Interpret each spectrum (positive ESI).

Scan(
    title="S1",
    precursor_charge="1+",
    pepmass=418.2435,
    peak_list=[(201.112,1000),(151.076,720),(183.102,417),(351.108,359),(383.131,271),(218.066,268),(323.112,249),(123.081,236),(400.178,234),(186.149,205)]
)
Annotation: Best ion formula, uncertain: C20H36NO8+. The call may need more than this one scan. Retention 823 s.

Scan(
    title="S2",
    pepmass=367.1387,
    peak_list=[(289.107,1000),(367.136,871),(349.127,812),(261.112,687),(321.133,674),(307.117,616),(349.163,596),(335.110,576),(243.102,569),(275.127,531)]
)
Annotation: Precursor loses CH2O2 to 321.133, C2H4O2 to 307.117. Retention 826 s.

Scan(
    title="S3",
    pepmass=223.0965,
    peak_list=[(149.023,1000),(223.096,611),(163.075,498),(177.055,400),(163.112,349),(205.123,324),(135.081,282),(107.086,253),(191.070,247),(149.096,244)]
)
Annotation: Tentatively Diethyl phthalate, CCOC(=O)c1ccccc1C(=O)OCC or a related isomer (C12H14O4, [M+H]+). Retention 825 s.
Peak formulas, by exact mass: 223.096 C12H15O4+ precursor | 191.070 C11H11O3+ (CH4O lost) | 177.055 C10H9O3+ (C2H6O lost) | 163.075 C10H11O2+ (C2H4O2 lost) | 149.096 C10H13O+ (C2H2O3 lost) | 149.023 C8H5O3+ (C4H10O lost) | 135.081 C9H11O+ (C3H4O3 lost) | 107.086 C8H11+
Candidates for C12H14O4 [M+H]+, with the chance of each: Diethyl phthalate, CCOC(=O)c1ccccc1C(=O)OCC 23% | not listed 77%

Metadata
Source given for the study: environmental samples
Preparation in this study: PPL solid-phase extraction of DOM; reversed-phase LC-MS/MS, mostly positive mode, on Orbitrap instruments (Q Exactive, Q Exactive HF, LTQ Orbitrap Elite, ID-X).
Sample metadata: method: laboratory 24; extract: PPL solid-phase extraction; material: algae extract 45% in marine DOM
Study: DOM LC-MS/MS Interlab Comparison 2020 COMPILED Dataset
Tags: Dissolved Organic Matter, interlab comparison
